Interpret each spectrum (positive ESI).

{"Id": 1, "PrecMz": 319.1514, "ms2": [[151.0587, 104, "C6H7N4O+"], [231.0753, 394, "C12H11N2O3+ loss of C2H8N4"], [232.0777, 95], [259.1185, 501, "C13H15N4O2+ loss of CH4N2O"], [260.1142, 98, "C12H14N5O2+ loss of C2H5NO"], [277.1287, 999, "C13H17N4O3+ loss of CH2N2"], [278.1323, 197], [284.1154, 315, "C14H14N5O2+ loss of H2O + NH3"], [302.1239, 364, "C14H16N5O3+ loss of NH3"], [303.1295, 107]]}
-> Tentative composition C14H19N6O3+. (p = 0.77). RT 1.6 min.

{"Id": 2, "PrecMz": 594.3977, "ms2": [[112.0749, 159, "C6H10NO+"], [253.1943, 68, "C19H25+"], [255.2076, 57, "C19H27+"], [287.0535, 999, "C15H11O6+"], [288.0555, 125], [435.2718, 51, "C25H39O6+"], [574.3721, 678], [575.3757, 205], [576.3870, 309, "C33H54NO7+ loss of H2O"], [577.3878, 105]]}
-> Tentative composition C33H56NO8+. Likely class: Steroids and steroid derivatives. (p = 0.85). RT 2.4 min.

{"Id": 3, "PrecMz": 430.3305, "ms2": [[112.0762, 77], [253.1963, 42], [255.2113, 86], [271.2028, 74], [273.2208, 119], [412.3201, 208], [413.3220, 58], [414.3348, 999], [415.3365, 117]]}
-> C27H44NO3+; most likely C27H43NO3 as [M+H]+. No structure assigned. RT 2.4 min.

{"Id": 4, "PrecMz": 432.3465, "ms2": [[112.0764, 58, "C6H10NO+"], [161.1315, 43, "C12H17+"], [255.2110, 55, "C19H27+"], [273.2195, 129, "C19H29O+"], [414.3347, 999, "C27H44NO2+ loss of H2O"], [415.3377, 308]]}
-> [M+H]+ of C27H45NO3; a weak lead is CC1CNC2C(C)C3C(CC4C5CCC6CC(O)CCC6(C)C5CCC43C)OC2(O)C1 or something close to it. Likely class: Steroids and steroid derivatives. (p = 0.51). RT 2.5 min.
Chance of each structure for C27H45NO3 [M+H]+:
CC1CNC2C(C)C3C(CC4C5CCC6CC(O)CCC6(C)C5CCC43C)OC2(O)C1 35%
CC1CNC2(CC1O)OC1CC3C4CCC5CC(O)CCC5(C)C4CCC3(C)C1C2C 6%
Peimine, CC1CCC2N(C1)CC1C3CC4C(CC(O)C5CC(O)CCC54C)C3CCC1C2(C)O 3%
none of these 56%

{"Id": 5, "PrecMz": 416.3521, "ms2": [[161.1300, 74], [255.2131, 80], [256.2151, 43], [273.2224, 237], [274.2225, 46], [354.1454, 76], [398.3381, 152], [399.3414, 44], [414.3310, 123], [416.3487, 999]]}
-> [M+H]+ of C27H45NO2; best candidate, uncertain: Tomatidine, CC1CCC2(NC1)OC1CC3C4CCC5CC(O)CCC5(C)C4CCC3(C)C1C2C. RT 2.7 min.

{"Id": 6, "PrecMz": 595.2913, "ms2": [[98.9839, 59, "H4O4P+"], [109.0995, 102, "C8H13+"], [121.0990, 91, "C9H13+"], [135.1191, 53], [149.1279, 60], [261.2177, 101, "C18H29O+"], [335.2578, 999, "C21H35O3+"], [336.2574, 241], [528.7642, 70], [576.3837, 68]]}
-> A weak lead: LPI 18:3, C27H47O12P, [M+H]+. (p = 0.69). RT 4.5 min.

{"Id": 7, "PrecMz": 298.2744, "ms2": [[91.0517, 90], [93.0698, 41, "C7H9+"], [95.0824, 45], [109.0977, 44], [250.2525, 331, "C17H32N+ loss of CH4O2"], [251.2565, 43], [262.2499, 221, "C18H32N+ loss of 2 H2O"], [263.2485, 47], [280.2610, 999, "C18H34NO+ loss of H2O"], [281.2683, 202]]}
-> Tentative composition C18H36NO2+. This ion alone may not settle the call. (p = 0.51). RT 4.8 min.

{"Id": 8, "PrecMz": 522.2822, "ms2": [[123.0739, 42], [184.0732, 117], [246.1147, 42], [252.0302, 43], [263.2290, 71], [264.2441, 56], [308.1846, 48, "C17H26NO4+"], [337.2686, 999, "C21H37O3+"], [338.2725, 236], [359.1810, 76]]}
-> A weak lead: LPS 18:2, C24H44NO9P, [M+H]+. (p = 0.54). RT 4.8 min.

{"Id": 9, "PrecMz": 279.1582, "ms2": [[121.0317, 166], [149.0217, 999, "C8H5O3+"], [150.0221, 151], [167.0321, 140, "C8H7O4+"], [191.0858, 55, "C15H11+ loss of CH12O4"]]}
-> [M+H]+ of C16H22O4; a weak lead is Dibutyl phthalate, CCCCOC(=O)c1ccccc1C(=O)OCCCC or something close to it. (p = 0.52). RT 5.7 min.
Chance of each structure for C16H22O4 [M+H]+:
Dibutyl phthalate, CCCCOC(=O)c1ccccc1C(=O)OCCCC 52%
Diisobutyl phthalate, CC(C)COC(=O)c1ccccc1C(=O)OCC(C)C 15%
MEHP, CCCCC(CC)COC(=O)c1ccccc1C(=O)O 3%
none of these 30%

{"Id": 10, "PrecMz": 451.2812, "ms2": [[112.9973, 222], [115.0555, 43], [121.1021, 72, "C9H13+"], [123.1210, 44], [169.0259, 147], [337.2711, 135, "C21H37O3+"], [339.2904, 999, "C21H39O3+"], [340.2890, 286], [341.2883, 53], [448.2460, 45]]}
-> C22H44O7P+; most likely C22H43O7P as [M+H]+. No structure assigned. Likely class: Glycerophospholipids. (p = 0.79). RT 6.0 min.
Chance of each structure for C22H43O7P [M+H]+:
CCCCCCCCC=CCCCCCCCC(=O)OCC(O)COP(=O)(O)OC 44%
CCCCCCCCC=CCCCCCCCC(=O)OC(CO)COP(=O)(O)OC 22%
none of these 34%

{"Id": 11, "PrecMz": 711.4957, "ms2": [[95.0841, 312, "C7H11+"], [112.9988, 257, "CH6O4P+"], [134.9841, 291, "C3H4O4P+"], [261.2199, 310, "C18H29O+"], [263.2339, 319, "C18H31O+"], [337.2747, 372, "C21H37O3+"], [575.4937, 539], [597.4891, 995], [599.4993, 999, "C39H67O4+"], [600.5051, 385]]}
-> Tentative composition C40H72O8P+. (p = 0.60). RT 7.6 min.
Chance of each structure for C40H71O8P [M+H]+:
CCCCCC=CCC=CCCCCCCCC(=O)OCC(COP(=O)(O)OC)OC(=O)CCCCCCCC=CCC=CCCCCC 7%
CCCCC=CCC=CCCCCCCCC(=O)OCC(COP(=O)(O)OC)OC(=O)CCCCCCCC=CCC=CCCCCCC 6%
CCC=CCC=CCC=CCCCCCCCC(=O)OC(COC(=O)CCCCCCCC=CCCCCCCCC)COP(=O)(O)OC 5%
CCC=CCC=CCC=CCCCCCCCCCC(=O)OC(COC(=O)CCCCCCCC=CCCCCCC)COP(=O)(O)OC 5%
CCC=CCC=CCC=CCCCCCC(=O)OC(COC(=O)CCCCCCCCCC=CCCCCCCCC)COP(=O)(O)OC 5%
none of these 72%

{"Id": 12, "PrecMz": 707.4646, "ms2": [[427.1071, 260], [573.4825, 404], [574.4823, 204], [575.5015, 667, "C37H67O4+"], [576.5048, 401], [577.5117, 200], [595.4754, 999], [596.4778, 309], [597.4843, 496, "C39H65O4+"], [599.4964, 181]]}
-> Tentative composition C40H68O8P+. (p = 0.76). RT 7.9 min.

{"Id": 13, "PrecMz": 714.5093, "ms2": [[95.0848, 154, "C7H11+"], [113.0005, 211, "CH6O4P+"], [239.2433, 146], [304.2604, 200, "C20H34NO+"], [573.4866, 999, "C37H65O4+"], [574.4935, 417, "C33H69NO4P+"], [575.5001, 189, "C37H67O4+"], [577.5176, 188, "C37H69O4+"], [599.5019, 294], [600.5104, 189]]}
-> C39H73NO8P+; most likely C39H72NO8P as [M+H]+. No structure assigned. Likely class: Glycerophospholipids. (p = 0.84). RT 7.9 min.

{"Id": 14, "PrecMz": 653.3002, "ms2": [[375.1225, 135], [465.2236, 205], [480.2468, 199], [503.2444, 156], [535.2642, 350], [536.2650, 131], [579.2605, 999, "C34H35N4O5+ loss of C3H6O2"], [580.2611, 526, "C36H38NO6+ loss of CH3N3O"], [594.2744, 298], [653.2979, 570, "C37H41N4O7+ (precursor)"]]}
-> C37H41N4O7+; most likely C37H40N4O7 as [M+H]+. No structure assigned. (p = 0.74). RT 7.9 min.
Chance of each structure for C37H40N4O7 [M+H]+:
C=Cc1c2[nH]c(c1C)C=C1N=C(C(=C(O)C(=O)OC)C3=NC(=CC4=NC(=C2)C(C)=C4CC)C(C)=C3C(=O)OC)C(CCC(=O)OC)C1C 12%
none of these 88%

{"Id": 15, "PrecMz": 736.5301, "ms2": [[235.1695, 67, "C15H23O2+"], [278.1897, 74], [589.4446, 86, "C34H62NaO6+"], [590.4563, 75], [599.5016, 56], [603.5446, 62], [621.4877, 83], [622.4960, 62], [629.4417, 48], [736.5341, 999, "C40H75NNaO9+ (precursor)"]]}
-> A weak lead: HexCer 34:2;O3, C40H75NO9, [M+Na]+. This ion alone may not settle the call. (p = 0.80). RT 8.2 min.

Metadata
Organisms in the study include: Solanum lycopersicum, Capsicum annuum, Solanum umbelliferum
Mass spectrometer: micrOTOF-Q II
Run details: material: stem; extract: ethyl acetate:methanol:water 2:2:1
Data set: 3D Nightshades MTQ
